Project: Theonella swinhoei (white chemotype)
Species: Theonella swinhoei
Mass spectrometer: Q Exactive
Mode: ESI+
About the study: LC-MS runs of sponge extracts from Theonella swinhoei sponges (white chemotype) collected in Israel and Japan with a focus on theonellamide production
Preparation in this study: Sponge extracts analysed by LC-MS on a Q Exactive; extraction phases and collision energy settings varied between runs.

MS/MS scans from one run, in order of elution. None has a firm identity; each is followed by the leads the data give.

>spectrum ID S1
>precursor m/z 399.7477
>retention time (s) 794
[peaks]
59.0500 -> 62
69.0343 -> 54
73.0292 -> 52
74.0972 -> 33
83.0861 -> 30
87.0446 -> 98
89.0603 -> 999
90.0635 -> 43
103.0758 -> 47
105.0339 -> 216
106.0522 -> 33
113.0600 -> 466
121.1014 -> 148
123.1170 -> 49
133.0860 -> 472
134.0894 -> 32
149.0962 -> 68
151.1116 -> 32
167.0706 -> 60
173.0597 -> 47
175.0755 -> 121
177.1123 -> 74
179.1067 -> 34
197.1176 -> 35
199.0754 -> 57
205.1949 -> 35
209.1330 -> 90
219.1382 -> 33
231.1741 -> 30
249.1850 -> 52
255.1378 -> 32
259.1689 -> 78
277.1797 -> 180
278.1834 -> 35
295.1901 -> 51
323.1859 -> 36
Small ions: 121.1014 C9H13+, 113.0600 C6H9O2+, 89.0603 C4H9O2+, 87.0446 C4H7O2+, 59.0500 C3H7O+. Commonly read as 89.0603 (polyethylene glycol unit), though other structures fit.

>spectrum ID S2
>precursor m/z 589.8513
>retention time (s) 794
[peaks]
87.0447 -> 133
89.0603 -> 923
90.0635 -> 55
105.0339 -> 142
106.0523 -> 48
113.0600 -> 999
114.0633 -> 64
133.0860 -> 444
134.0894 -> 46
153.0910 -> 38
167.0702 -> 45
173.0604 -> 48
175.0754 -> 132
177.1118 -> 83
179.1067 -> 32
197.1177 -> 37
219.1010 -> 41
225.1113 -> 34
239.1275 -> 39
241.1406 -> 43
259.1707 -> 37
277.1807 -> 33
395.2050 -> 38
Small ions: 113.0600 C6H9O2+, 89.0603 C4H9O2+, 87.0447 C4H7O2+. Commonly read as 89.0603 (polyethylene glycol unit), though other structures fit.

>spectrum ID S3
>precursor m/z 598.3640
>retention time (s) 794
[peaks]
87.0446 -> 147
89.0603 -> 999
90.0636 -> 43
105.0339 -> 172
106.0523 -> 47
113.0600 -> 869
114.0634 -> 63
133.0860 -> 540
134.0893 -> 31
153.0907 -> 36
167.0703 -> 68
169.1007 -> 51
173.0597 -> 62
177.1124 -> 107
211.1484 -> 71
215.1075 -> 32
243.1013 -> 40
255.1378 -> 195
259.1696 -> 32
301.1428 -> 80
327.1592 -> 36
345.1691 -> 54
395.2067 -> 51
Small ions: 113.0600 C6H9O2+, 89.0603 C4H9O2+, 87.0446 C4H7O2+. Commonly read as 89.0603 (polyethylene glycol unit), though other structures fit.

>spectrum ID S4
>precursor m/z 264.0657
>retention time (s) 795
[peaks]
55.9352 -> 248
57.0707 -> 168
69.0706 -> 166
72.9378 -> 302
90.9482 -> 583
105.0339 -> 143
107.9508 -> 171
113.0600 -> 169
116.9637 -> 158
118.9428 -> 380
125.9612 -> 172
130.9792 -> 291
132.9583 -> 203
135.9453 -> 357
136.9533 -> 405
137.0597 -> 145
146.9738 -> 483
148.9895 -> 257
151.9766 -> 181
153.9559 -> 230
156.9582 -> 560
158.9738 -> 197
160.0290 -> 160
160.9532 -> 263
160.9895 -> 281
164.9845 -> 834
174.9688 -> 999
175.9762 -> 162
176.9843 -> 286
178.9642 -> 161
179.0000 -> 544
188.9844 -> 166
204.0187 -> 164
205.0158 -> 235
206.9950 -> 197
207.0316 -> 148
Probably not a sample metabolite as such: iron adduct ion, FeC10H19NO2Na+.

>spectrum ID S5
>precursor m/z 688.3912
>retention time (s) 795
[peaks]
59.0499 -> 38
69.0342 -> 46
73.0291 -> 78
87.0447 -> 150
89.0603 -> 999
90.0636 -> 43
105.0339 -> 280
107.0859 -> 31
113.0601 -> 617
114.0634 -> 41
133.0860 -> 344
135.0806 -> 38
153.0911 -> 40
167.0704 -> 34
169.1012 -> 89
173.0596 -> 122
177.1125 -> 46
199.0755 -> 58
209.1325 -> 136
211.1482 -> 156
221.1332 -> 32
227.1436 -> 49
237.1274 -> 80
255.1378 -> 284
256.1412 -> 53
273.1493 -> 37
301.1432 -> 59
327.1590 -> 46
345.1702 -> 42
Small ions: 169.1012 C13H13+, 113.0601 C6H9O2+, 89.0603 C4H9O2+, 87.0447 C4H7O2+, 73.0291 C3H5O2+. Commonly read as 89.0603 (polyethylene glycol unit), though other structures fit.

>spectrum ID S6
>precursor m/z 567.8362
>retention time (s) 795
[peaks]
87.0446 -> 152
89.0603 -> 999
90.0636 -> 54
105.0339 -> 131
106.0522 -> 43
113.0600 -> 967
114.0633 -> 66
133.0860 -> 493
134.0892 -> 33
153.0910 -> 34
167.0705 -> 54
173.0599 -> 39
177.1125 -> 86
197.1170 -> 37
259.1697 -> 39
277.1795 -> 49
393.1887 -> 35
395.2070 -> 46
Small ions: 113.0600 C6H9O2+, 89.0603 C4H9O2+, 87.0446 C4H7O2+. Commonly read as 89.0603 (polyethylene glycol unit), though other structures fit.

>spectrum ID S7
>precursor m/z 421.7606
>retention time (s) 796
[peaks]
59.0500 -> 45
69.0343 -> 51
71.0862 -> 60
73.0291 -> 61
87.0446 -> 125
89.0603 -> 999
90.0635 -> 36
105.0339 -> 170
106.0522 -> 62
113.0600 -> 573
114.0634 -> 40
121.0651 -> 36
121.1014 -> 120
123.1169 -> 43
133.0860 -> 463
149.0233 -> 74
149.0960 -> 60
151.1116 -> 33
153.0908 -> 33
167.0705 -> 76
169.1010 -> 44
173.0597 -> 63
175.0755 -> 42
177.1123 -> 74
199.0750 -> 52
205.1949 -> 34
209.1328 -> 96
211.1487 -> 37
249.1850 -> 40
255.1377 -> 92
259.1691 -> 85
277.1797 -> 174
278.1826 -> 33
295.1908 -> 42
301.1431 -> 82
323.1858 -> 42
Small ions: 121.1014 C9H13+, 113.0600 C6H9O2+, 89.0603 C4H9O2+, 87.0446 C4H7O2+, 73.0291 C3H5O2+. Commonly read as 89.0603 (polyethylene glycol unit), though other structures fit.

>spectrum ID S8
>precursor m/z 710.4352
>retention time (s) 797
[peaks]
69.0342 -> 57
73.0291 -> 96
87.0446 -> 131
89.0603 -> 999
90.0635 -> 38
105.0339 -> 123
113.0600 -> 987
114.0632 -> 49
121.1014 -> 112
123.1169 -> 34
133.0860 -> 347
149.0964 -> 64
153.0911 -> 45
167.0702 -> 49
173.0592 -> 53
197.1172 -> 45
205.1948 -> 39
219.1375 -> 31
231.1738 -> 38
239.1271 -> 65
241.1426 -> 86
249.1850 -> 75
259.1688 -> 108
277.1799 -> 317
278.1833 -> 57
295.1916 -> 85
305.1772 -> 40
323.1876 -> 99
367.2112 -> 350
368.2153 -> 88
Small ions: 121.1014 C9H13+, 113.0600 C6H9O2+, 89.0603 C4H9O2+, 87.0446 C4H7O2+, 73.0291 C3H5O2+. Commonly read as 89.0603 (polyethylene glycol unit), though other structures fit.

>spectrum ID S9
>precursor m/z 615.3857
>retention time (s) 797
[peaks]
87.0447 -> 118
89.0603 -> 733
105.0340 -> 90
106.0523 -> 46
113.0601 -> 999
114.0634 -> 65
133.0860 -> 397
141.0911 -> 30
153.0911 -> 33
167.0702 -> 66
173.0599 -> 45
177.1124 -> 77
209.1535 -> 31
Small ions: 113.0601 C6H9O2+, 89.0603 C4H9O2+, 87.0447 C4H7O2+. Commonly read as 89.0603 (polyethylene glycol unit), though other structures fit.

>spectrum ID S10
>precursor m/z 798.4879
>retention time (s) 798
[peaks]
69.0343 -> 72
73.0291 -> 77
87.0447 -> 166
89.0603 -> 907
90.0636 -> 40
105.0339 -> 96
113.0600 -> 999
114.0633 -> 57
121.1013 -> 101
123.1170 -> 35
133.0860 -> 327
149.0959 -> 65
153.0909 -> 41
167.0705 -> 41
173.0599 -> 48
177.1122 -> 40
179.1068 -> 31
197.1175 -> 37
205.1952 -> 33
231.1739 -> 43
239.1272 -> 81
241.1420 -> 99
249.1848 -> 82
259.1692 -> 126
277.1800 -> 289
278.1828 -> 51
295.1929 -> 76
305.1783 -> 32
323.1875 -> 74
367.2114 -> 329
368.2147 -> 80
Small ions: 121.1013 C9H13+, 113.0600 C6H9O2+, 89.0603 C4H9O2+, 87.0447 C4H7O2+, 73.0291 C3H5O2+. Commonly read as 89.0603 (polyethylene glycol unit), though other structures fit.

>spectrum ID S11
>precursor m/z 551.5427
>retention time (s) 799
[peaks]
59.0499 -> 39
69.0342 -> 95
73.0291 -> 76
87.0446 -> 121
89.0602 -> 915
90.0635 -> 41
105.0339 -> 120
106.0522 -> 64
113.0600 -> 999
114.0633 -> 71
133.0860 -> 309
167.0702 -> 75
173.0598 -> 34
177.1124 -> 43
Small ions: 113.0600 C6H9O2+, 89.0602 C4H9O2+, 87.0446 C4H7O2+, 73.0291 C3H5O2+, 69.0342 C4H5O+. Commonly read as 89.0602 (polyethylene glycol unit), though other structures fit.

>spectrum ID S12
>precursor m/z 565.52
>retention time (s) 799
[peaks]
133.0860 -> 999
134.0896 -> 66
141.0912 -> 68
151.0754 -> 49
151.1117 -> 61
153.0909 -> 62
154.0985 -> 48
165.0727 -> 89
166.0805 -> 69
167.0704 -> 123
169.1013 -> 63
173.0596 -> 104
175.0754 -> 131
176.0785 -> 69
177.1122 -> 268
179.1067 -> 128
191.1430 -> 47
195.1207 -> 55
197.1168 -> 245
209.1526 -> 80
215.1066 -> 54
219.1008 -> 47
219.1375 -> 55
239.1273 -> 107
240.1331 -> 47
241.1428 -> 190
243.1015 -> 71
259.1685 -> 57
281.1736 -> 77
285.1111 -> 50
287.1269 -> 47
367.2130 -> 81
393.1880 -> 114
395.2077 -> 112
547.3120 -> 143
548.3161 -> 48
Small ions: 169.1013 C13H13+.

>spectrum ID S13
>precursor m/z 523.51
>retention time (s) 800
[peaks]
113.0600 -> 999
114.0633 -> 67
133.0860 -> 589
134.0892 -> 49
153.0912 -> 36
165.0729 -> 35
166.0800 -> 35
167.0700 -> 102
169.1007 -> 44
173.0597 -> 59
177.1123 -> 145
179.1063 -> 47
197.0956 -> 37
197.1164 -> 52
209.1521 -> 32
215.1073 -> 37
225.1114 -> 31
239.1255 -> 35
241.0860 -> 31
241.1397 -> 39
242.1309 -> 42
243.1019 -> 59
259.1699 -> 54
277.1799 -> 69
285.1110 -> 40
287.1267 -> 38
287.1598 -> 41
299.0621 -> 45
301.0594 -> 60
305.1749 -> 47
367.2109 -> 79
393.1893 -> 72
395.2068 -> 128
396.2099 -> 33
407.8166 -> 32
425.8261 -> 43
Small ions: 113.0600 C6H9O2+.

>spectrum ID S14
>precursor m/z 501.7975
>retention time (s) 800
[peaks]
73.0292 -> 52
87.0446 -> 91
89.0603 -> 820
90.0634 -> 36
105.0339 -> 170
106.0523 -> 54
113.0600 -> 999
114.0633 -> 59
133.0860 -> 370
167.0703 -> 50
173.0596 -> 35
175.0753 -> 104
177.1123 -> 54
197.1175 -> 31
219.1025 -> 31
Small ions: 113.0600 C6H9O2+, 89.0603 C4H9O2+, 87.0446 C4H7O2+, 73.0292 C3H5O2+. Commonly read as 89.0603 (polyethylene glycol unit), though other structures fit.

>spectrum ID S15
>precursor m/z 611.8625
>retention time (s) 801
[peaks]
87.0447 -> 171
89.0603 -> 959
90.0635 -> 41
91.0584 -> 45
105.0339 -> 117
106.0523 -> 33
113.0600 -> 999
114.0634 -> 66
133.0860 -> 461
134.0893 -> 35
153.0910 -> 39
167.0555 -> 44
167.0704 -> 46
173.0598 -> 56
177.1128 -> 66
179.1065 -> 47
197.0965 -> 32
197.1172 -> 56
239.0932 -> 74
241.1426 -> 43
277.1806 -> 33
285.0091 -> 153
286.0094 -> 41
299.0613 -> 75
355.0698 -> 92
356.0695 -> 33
Small ions: 113.0600 C6H9O2+, 89.0603 C4H9O2+, 87.0447 C4H7O2+. Commonly read as 89.0603 (polyethylene glycol unit), though other structures fit.

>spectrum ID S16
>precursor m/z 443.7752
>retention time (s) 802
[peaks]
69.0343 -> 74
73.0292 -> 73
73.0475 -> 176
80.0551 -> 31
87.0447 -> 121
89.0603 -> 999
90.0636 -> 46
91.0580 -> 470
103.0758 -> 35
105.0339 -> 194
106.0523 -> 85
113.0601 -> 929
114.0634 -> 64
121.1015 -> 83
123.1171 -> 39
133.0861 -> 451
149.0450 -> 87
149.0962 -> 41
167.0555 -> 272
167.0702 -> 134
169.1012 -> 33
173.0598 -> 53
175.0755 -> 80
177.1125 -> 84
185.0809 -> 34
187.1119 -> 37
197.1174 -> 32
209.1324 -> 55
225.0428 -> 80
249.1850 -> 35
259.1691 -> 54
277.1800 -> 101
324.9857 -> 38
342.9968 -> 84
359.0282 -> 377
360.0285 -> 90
Small ions: 121.1015 C9H13+, 113.0601 C6H9O2+, 89.0603 C4H9O2+, 87.0447 C4H7O2+, 69.0343 C4H5O+. Commonly read as 89.0603 (polyethylene glycol unit), though other structures fit.
